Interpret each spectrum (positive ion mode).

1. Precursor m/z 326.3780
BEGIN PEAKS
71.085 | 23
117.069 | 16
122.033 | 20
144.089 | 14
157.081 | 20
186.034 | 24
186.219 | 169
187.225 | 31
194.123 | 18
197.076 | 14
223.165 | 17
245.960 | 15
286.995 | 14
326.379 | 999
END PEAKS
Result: Ion formula C22H48N+; adduct and structure open. A better scan would help confirm this. RT 691 s.

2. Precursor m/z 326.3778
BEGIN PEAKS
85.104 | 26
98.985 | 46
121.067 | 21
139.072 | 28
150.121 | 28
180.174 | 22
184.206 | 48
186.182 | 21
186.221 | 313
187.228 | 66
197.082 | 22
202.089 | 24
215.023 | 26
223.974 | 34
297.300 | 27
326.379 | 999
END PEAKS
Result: Ion C22H48N+, likely [M]+ of C22H48N; structure open. Class: Organonitrogen compounds. Confidence 0.76. RT 689 s.
Fragment ions: 184.206 C12H26N+ | 186.221 C12H28N+ | 326.379 C22H48N+ precursor
Ranked candidates for C22H48N [M]+: 0.30 Didecyl-dimethylammonium, CCCCCCCCCC[N+](C)(C)CCCCCCCCCC | 0.70 none of these

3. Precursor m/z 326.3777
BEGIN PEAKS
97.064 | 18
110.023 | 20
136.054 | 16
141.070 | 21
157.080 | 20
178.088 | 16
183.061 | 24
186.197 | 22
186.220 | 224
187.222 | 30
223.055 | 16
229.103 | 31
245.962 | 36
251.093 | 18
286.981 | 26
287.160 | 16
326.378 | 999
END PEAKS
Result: [M]+ of C22H48N; a weak lead is Didecyl-dimethylammonium, CCCCCCCCCC[N+](C)(C)CCCCCCCCCC or something close to it. Class: Organonitrogen compounds. A better scan would help confirm this. Confidence 0.54. RT 708 s.
Fragment ions: 186.220 C12H28N+ | 326.378 C22H48N+ precursor
Ranked candidates for C22H48N [M]+: 0.30 Didecyl-dimethylammonium, CCCCCCCCCC[N+](C)(C)CCCCCCCCCC | 0.70 none of these

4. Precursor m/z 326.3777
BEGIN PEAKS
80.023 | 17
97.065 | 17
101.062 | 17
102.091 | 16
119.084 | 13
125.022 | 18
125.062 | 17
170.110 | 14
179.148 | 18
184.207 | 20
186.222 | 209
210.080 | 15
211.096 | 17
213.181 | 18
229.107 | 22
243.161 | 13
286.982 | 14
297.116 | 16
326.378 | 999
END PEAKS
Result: [M]+ of C22H48N; a weak lead is Didecyl-dimethylammonium, CCCCCCCCCC[N+](C)(C)CCCCCCCCCC or something close to it. Class: Organonitrogen compounds. Confidence 0.57. RT 710 s.
Fragment ions: 184.207 C12H26N+ | 186.222 C12H28N+ | 326.378 C22H48N+ precursor
Ranked candidates for C22H48N [M]+: 0.33 Didecyl-dimethylammonium, CCCCCCCCCC[N+](C)(C)CCCCCCCCCC | 0.67 none of these

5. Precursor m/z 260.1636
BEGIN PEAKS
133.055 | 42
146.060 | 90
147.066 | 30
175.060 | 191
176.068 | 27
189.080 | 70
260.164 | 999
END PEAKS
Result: Ion C16H22NO2+, likely [M+H]+ of C16H21NO2; structure open. RT 731 s.

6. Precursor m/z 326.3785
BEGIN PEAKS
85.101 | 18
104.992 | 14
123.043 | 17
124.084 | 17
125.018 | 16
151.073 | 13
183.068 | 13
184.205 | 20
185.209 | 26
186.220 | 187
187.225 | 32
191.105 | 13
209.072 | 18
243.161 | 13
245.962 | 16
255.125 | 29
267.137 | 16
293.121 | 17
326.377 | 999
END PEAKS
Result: [M]+ of C22H48N; a weak lead is Didecyl-dimethylammonium, CCCCCCCCCC[N+](C)(C)CCCCCCCCCC or something close to it. Class: Organonitrogen compounds. Confidence 0.57. RT 742 s.
Fragment ions: 85.101 C6H13+ | 184.205 C12H26N+ | 186.220 C12H28N+ | 326.377 C22H48N+ precursor
Ranked candidates for C22H48N [M]+: 0.33 Didecyl-dimethylammonium, CCCCCCCCCC[N+](C)(C)CCCCCCCCCC | 0.67 none of these

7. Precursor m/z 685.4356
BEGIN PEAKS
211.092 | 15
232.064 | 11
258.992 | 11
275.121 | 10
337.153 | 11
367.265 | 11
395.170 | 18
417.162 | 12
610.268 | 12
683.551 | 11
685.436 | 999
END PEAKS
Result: Ion formula C42H63NaO4P+; adduct and structure open. This ion alone may not settle the call. RT 717 s.

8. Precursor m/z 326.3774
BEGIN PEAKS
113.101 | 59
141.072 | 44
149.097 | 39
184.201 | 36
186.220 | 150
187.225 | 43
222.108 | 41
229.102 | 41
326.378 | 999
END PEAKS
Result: [M]+ of C22H48N; a weak lead is Didecyl-dimethylammonium, CCCCCCCCCC[N+](C)(C)CCCCCCCCCC or something close to it. RT 726 s.

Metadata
Mass spectrometer: impact
Study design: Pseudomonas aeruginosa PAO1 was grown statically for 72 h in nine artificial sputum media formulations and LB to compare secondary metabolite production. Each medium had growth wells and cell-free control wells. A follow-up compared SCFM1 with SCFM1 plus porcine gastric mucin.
Run type: standard
Setting: static 24-well plate, 37 C
Time: 72 h
Study: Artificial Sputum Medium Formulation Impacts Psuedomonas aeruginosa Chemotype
